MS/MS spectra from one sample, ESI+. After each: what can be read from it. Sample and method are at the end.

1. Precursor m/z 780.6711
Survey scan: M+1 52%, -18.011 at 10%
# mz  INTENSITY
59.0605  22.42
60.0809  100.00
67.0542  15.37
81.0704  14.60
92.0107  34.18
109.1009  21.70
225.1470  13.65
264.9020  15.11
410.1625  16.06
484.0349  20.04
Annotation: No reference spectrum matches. No formula scored well. By mass alone: 109.1009 C8H13+, 67.0542 C5H7+, 60.0809 C3H10N+, 59.0605 C2H7N2+. Observed at 21.4 min. Collision energy 30.

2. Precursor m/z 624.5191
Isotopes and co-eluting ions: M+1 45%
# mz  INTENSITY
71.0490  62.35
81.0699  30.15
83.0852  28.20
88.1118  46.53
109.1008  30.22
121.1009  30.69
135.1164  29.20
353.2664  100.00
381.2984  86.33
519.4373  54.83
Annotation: Composition C37H70NO6+; not identified further. Class: Glycerolipids. Observed at 20.5 min. Collision energy 30.
Peak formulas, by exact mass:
- 381.2984 C23H41O4+
- 135.1164 C10H15+
- 121.1009 C9H13+
- 109.1008 C8H13+
- 83.0852 C6H11+
- 81.0699 C6H9+
- 71.0490 C4H7O+

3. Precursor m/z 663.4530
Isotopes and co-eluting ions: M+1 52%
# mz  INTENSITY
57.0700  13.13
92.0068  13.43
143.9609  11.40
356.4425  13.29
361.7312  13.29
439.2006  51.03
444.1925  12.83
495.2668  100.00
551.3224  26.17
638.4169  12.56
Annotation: Tentative composition C42H64O4P+. Observed at 21.3 min. Collision energy 30.

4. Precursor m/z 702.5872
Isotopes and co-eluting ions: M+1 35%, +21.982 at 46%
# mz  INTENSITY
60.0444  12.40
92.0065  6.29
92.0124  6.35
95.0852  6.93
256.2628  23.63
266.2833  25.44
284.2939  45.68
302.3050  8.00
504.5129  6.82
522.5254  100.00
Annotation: Tentatively the lipid HexCer 34:0;O2 (C40H79NO8, [M+H]+). Observed at 19.8 min. Collision energy 30.
Peak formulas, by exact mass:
- 504.5129 C34H66NO+
- 302.3050 C18H40NO2+
- 284.2939 C18H38NO+
- 266.2833 C18H36N+
- 256.2628 C16H34NO+
- 95.0852 C7H11+
- 60.0444 C2H6NO+

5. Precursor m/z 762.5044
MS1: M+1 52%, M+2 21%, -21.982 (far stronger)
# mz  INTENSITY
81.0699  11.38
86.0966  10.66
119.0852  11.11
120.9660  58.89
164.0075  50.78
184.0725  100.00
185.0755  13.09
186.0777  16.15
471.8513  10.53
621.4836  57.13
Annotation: Tentative composition C41H74NNaO8P+. Observed at 19.5 min. Collision energy 30.
Peak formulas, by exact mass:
- 621.4836 C39H66NaO4+
- 164.0075 C2H8NNaO4P+
- 119.0852 C9H11+
- 86.0966 C5H12N+
- 81.0699 C6H9+

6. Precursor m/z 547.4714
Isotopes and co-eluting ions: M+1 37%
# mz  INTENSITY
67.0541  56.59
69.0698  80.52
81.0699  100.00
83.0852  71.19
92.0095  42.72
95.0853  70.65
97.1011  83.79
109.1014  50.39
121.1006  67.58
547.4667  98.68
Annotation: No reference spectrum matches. Ranked ion formulas (unconfirmed): C35H63O4+ (69% of fragment height). If C35H63O4+: peaks explained: 121.1006 C9H13+, 109.1014 C8H13+, 97.1011 C7H13+, 95.0853 C7H11+, 83.0852 C6H11+, 81.0699 C6H9+, 69.0698 C5H9+, 67.0541 C5H7+. Observed at 21.2 min. Collision energy 30.

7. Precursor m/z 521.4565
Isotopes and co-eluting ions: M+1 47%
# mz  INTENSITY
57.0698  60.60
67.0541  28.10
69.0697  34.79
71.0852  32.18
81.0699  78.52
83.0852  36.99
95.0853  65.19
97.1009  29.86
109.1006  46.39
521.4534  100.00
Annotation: Ion C33H61O4+, likely [M+H-H2O]+ of C33H62O5; structure open. Class: Glycerolipids. Observed at 20.0 min. Collision energy 30.
Peak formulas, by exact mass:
- 521.4534 precursor
- 109.1006 C8H13+
- 97.1009 C7H13+
- 95.0853 C7H11+
- 83.0852 C6H11+
- 81.0699 C6H9+
- 71.0852 C5H11+
- 69.0697 C5H9+
- 67.0541 C5H7+
- 57.0698 C4H9+

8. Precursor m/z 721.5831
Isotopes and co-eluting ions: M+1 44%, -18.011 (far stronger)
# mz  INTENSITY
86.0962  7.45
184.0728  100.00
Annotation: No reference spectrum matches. Ranked ion formulas (unconfirmed): C39H82N2O7P+ (78% of fragment height). By mass alone: 86.0962 C5H12N+. Observed at 19.1 min. Collision energy 30.

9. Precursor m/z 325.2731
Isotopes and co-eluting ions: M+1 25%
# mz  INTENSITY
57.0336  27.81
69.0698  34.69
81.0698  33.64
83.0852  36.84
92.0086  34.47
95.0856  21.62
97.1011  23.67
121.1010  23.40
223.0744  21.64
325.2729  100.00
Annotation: Composition C20H37O3+; not identified further. Observed at 21.3 min. Collision energy 30.
Peak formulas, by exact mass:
- 325.2729 precursor
- 121.1010 C9H13+
- 97.1011 C7H13+
- 95.0856 C7H11+
- 83.0852 C6H11+
- 81.0698 C6H9+
- 69.0698 C5H9+
- 57.0336 C3H5O+

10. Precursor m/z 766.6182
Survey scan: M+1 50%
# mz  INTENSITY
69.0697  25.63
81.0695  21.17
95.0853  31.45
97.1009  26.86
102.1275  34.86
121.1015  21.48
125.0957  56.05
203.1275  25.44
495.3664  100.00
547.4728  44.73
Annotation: Tentative composition C45H84NO8+. Observed at 21.0 min. Collision energy 30.
Peak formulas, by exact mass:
- 495.3664 C29H51O6+
- 203.1275 C10H19O4+
- 125.0957 C8H13O+
- 121.1015 C9H13+
- 97.1009 C7H13+
- 95.0853 C7H11+
- 81.0695 C6H9+
- 69.0697 C5H9+

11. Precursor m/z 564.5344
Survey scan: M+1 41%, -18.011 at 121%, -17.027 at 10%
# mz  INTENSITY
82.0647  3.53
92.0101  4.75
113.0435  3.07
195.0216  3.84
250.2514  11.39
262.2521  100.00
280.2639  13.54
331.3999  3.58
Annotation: Tentatively the lipid Cer 36:2;O2 (C36H69NO3, [M+H]+). Observed at 20.4 min. Collision energy 30.
Peak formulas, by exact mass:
- 262.2521 C18H32N+
- 250.2514 C17H32N+

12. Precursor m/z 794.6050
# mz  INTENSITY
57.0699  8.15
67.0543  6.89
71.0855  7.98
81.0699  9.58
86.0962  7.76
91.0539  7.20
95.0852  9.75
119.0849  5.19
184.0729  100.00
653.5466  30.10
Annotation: Ion C46H85NO7P+, likely [M+H]+ of C46H84NO7P; structure open. The spectrum may be mixed. Observed at 20.4 min. Collision energy 30.
Peak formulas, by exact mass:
- 184.0729 C5H15NO4P+
- 119.0849 C9H11+
- 95.0852 C7H11+
- 91.0539 C7H7+
- 86.0962 C5H12N+
- 81.0699 C6H9+
- 71.0855 C5H11+
- 67.0543 C5H7+
- 57.0699 C4H9+

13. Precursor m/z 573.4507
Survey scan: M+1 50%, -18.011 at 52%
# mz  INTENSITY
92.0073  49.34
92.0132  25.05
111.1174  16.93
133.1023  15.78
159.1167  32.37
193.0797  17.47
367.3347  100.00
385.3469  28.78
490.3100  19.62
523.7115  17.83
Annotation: Tentative composition C36H61O5+. Observed at 19.2 min. Collision energy 30.

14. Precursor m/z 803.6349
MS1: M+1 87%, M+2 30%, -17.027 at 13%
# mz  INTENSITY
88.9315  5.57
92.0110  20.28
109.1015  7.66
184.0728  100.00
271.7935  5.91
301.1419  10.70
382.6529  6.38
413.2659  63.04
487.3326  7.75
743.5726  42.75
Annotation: Probably PC 37:1, C45H88NO8P, as [M+H]+. The selected precursor is its M+1 isotope peak. Observed at 21.3 min. Collision energy 30.

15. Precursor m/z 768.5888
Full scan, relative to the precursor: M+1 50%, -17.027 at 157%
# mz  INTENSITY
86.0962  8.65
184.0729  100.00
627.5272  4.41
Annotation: Tentative composition C44H83NO7P+. Observed at 19.8 min. Collision energy 30.
Peak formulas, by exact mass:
- 184.0729 C5H15NO4P+
- 86.0962 C5H12N+

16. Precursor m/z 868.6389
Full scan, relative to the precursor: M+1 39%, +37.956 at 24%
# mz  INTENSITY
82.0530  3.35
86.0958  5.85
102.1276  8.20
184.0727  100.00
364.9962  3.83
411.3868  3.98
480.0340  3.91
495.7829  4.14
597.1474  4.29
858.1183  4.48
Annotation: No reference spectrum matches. No formula scored well. By mass alone: 102.1276 C6H16N+, 86.0958 C5H12N+. Observed at 19.6 min. Collision energy 30.

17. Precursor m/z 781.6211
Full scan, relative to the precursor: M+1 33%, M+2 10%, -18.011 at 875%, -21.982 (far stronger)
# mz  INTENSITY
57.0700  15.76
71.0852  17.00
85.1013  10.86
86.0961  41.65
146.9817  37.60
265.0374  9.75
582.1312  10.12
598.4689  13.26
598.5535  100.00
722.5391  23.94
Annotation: Ion C43H87N2NaO6P+, likely [M+Na]+ of C43H87N2O6P; structure open. Observed at 20.9 min. Collision energy 30.
Peak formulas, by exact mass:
- 146.9817 C2H5NaO4P+
- 86.0961 C5H12N+
- 85.1013 C6H13+
- 71.0852 C5H11+
- 57.0700 C4H9+

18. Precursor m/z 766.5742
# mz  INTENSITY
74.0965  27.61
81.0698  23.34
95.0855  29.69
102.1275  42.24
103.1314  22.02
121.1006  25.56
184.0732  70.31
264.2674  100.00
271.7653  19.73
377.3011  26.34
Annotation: Tentative composition C44H81NO7P+. The spectrum may be mixed. Observed at 20.7 min. Collision energy 30.
Peak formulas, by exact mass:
- 264.2674 C18H34N+
- 184.0732 C5H15NO4P+
- 121.1006 C9H13+
- 102.1275 C6H16N+
- 95.0855 C7H11+
- 81.0698 C6H9+
- 74.0965 C4H12N+

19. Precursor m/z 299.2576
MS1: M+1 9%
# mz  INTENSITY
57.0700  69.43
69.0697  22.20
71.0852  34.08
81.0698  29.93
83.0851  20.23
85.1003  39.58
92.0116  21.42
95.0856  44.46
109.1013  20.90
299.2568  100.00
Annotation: Probably MG 15:0, C18H36O4, as [M+H-H2O]+. Observed at 21.3 min. Collision energy 30.
Peak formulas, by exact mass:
- 299.2568 precursor
- 109.1013 C8H13+
- 95.0856 C7H11+
- 85.1003 C6H13+
- 83.0851 C6H11+
- 81.0698 C6H9+
- 71.0852 C5H11+
- 69.0697 C5H9+
- 57.0700 C4H9+

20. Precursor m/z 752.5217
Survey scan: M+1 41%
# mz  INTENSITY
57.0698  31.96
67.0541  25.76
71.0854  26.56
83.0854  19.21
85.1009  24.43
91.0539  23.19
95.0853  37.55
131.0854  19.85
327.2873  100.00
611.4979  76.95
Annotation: Tentative composition C42H75NO8P+. Observed at 19.5 min. Collision energy 30.
Peak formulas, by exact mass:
- 131.0854 C10H11+
- 95.0853 C7H11+
- 91.0539 C7H7+
- 85.1009 C6H13+
- 83.0854 C6H11+
- 71.0854 C5H11+
- 67.0541 C5H7+
- 57.0698 C4H9+

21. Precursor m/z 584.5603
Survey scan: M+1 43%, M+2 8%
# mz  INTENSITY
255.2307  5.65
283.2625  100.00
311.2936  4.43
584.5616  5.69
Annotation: Tentative composition C36H74NO4+. This scan alone may not settle the call. Observed at 20.3 min. Collision energy 30.
Peak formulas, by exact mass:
- 584.5616 precursor
- 311.2936 C20H39O2+
- 283.2625 C18H35O2+
- 255.2307 C16H31O2+

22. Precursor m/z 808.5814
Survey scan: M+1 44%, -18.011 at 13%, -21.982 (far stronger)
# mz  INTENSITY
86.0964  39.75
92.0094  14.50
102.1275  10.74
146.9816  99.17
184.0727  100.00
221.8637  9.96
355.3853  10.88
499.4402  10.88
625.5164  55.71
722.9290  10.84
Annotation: Tentative composition C44H84NNaO8P+. This scan alone may not settle the call. Observed at 20.4 min. Collision energy 30.
Peak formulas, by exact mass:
- 146.9816 C2H5NaO4P+
- 102.1275 C6H16N+
- 86.0964 C5H12N+

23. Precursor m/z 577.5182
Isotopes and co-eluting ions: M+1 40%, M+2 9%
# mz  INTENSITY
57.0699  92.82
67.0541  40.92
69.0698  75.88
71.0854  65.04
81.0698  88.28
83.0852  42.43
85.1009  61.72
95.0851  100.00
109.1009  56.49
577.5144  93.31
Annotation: Tentative composition C37H69O4+. Observed at 20.4 min. Collision energy 30.
Peak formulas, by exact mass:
- 577.5144 precursor
- 109.1009 C8H13+
- 95.0851 C7H11+
- 85.1009 C6H13+
- 83.0852 C6H11+
- 81.0698 C6H9+
- 71.0854 C5H11+
- 69.0698 C5H9+
- 67.0541 C5H7+
- 57.0699 C4H9+

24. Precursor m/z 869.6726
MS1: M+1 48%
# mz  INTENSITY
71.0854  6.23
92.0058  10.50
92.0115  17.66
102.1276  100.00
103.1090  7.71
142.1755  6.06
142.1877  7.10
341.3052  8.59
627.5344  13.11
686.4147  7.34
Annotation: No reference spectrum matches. No formula scored well. By mass alone: 102.1276 C6H16N+, 71.0854 C5H11+. Observed at 20.4 min. Collision energy 30.

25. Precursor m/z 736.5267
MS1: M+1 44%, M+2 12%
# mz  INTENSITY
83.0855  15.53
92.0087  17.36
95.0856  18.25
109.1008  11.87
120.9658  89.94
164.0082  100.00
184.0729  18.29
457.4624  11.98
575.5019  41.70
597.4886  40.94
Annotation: Tentative composition C42H75NO7P+. Observed at 19.5 min. Collision energy 30.

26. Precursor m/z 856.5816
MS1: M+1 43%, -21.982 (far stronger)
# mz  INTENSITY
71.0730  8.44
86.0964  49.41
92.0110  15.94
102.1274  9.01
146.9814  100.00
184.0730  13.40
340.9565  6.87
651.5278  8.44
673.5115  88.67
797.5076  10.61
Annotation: Ion C48H84NNaO8P+, likely [M+Na]+ of C48H84NO8P; structure open. Class: Glycerophospholipids. Observed at 19.9 min. Collision energy 30.
Peak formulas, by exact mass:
- 797.5076 C45H75NaO8P+ (loss of C3H9N)
- 673.5115 C36H75NaO7P+
- 146.9814 C2H5NaO4P+
- 102.1274 C6H16N+
- 92.0110 C3H3NNaO+
- 86.0964 C5H12N+

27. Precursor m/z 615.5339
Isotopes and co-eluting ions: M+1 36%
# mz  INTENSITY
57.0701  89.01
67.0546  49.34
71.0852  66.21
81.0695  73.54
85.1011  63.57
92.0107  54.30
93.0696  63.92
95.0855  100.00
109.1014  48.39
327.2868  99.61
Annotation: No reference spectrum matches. No formula scored well. By mass alone: 109.1014 C8H13+, 95.0855 C7H11+, 93.0696 C7H9+, 85.1011 C6H13+, 81.0695 C6H9+, 71.0852 C5H11+, 67.0546 C5H7+, 57.0701 C4H9+. Observed at 19.8 min. Collision energy 30.

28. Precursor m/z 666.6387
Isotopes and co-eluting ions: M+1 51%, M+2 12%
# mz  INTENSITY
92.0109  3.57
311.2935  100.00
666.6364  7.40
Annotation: Tentatively dimethylbis[2-(octadecanoyloxy)ethyl]azanium, CCCCCCCCCCCCCCCCCC(=O)OCC[N+](C)(C)CCOC(=O)CCCCCCCCCCCCCCCCC or a related isomer (C42H84NO4, [M]+). Observed at 20.2 min. Collision energy 30.
Ranked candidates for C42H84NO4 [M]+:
- dimethylbis[2-(octadecanoyloxy)ethyl]azanium, CCCCCCCCCCCCCCCCCC(=O)OCC[N+](C)(C)CCOC(=O)CCCCCCCCCCCCCCCCC (0.55)
- not listed (0.45)
Peak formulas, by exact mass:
- 666.6364 precursor
- 311.2935 C20H39O2+

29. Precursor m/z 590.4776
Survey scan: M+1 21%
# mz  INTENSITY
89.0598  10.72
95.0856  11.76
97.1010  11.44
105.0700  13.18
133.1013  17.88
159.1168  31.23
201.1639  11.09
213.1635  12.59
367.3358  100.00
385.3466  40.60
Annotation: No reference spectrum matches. Ranked ion formulas (unconfirmed): C36H64NO5+ (89% of fragment height). The first would be C36H60O5 as [M+NH4]+. If C36H64NO5+: fragment formulas: 385.3466 C27H45O+, 367.3358 C27H43+, 213.1635 C16H21+, 201.1639 C15H21+, 159.1168 C12H15+, 133.1013 C10H13+, 105.0700 C8H9+, 97.1010 C7H13+, 95.0856 C7H11+. Observed at 19.5 min. Collision energy 30.

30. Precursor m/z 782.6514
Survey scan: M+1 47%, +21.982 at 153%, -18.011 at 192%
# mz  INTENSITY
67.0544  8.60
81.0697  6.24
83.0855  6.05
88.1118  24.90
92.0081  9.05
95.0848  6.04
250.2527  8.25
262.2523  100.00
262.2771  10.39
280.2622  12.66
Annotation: Ion C46H88NO8+, likely [M+H]+ of C46H87NO8; structure open. This scan alone may not settle the call. Observed at 21.3 min. Collision energy 30.
Peak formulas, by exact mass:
- 280.2622 C18H34NO+
- 262.2523 C18H32N+
- 250.2527 C17H32N+
- 95.0848 C7H11+
- 88.1118 C5H14N+
- 83.0855 C6H11+
- 81.0697 C6H9+
- 67.0544 C5H7+

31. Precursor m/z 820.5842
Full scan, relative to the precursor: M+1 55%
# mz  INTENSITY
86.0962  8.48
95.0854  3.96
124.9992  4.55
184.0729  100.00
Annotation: Tentative composition C47H83NO8P+. Observed at 19.4 min. Collision energy 30.
Peak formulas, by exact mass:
- 184.0729 C5H15NO4P+
- 124.9992 C2H6O4P+
- 86.0962 C5H12N+

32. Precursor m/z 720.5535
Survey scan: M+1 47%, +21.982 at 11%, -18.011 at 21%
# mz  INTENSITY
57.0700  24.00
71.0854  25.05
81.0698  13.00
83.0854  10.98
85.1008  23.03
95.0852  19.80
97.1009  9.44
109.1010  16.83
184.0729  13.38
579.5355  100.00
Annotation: Composition C39H79NO8P+; not identified further. Observed at 21.0 min. Collision energy 30.
Peak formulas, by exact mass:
- 184.0729 C5H15NO4P+
- 109.1010 C8H13+
- 97.1009 C7H13+
- 95.0852 C7H11+
- 85.1008 C6H13+
- 83.0854 C6H11+
- 81.0698 C6H9+
- 71.0854 C5H11+
- 57.0700 C4H9+

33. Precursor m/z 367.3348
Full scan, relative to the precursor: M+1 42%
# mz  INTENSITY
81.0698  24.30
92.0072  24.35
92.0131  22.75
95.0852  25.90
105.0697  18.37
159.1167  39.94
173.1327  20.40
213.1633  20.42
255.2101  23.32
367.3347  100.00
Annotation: Tentatively 22R-hydroxycholesterol (LMST01010086), CC(C)CCC(O)C(C)C1CCC2C3CC=C4CC(O)CCC4(C)C3CCC12C or a related isomer (C27H46O2, [M+H-2H2O]+). Observed at 19.2 min. Collision energy 30.
Ranked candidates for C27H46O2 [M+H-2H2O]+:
- 22R-hydroxycholesterol (LMST01010086), CC(C)CCC(O)C(C)C1CCC2C3CC=C4CC(O)CCC4(C)C3CCC12C (0.39)
- cholest-5-ene-3beta,24-diol, CC(C)C(O)CCC(C)C1CCC2C3CC=C4CC(O)CCC4(C)C3CCC12C (0.06)
- 25-Hydroxycholesterol, CC(CCCC(C)(C)O)C1CCC2C3CC=C4CC(O)CCC4(C)C3CCC12C (0.06)
- not listed (0.49)
Peak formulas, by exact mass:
- 367.3347 precursor
- 255.2101 C19H27+
- 213.1633 C16H21+
- 173.1327 C13H17+
- 159.1167 C12H15+
- 105.0697 C8H9+
- 95.0852 C7H11+
- 81.0698 C6H9+

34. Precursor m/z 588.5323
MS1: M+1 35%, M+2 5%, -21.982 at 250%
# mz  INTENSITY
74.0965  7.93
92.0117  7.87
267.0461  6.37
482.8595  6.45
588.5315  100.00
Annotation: Composition C36H71NNaO3+; not identified further. Another ion of the same compound would help confirm this. Observed at 21.0 min. Collision energy 30.

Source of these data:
Organism or sample type: Mus musculus
Mass spectrometer: Thermo Q Exactive Orbitrap
Material: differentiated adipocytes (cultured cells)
Time: 96 h
Treatment: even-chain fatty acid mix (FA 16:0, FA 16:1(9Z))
Genotype: wild type
Dose: 100 uM
Strain: 3T3-L1
Project: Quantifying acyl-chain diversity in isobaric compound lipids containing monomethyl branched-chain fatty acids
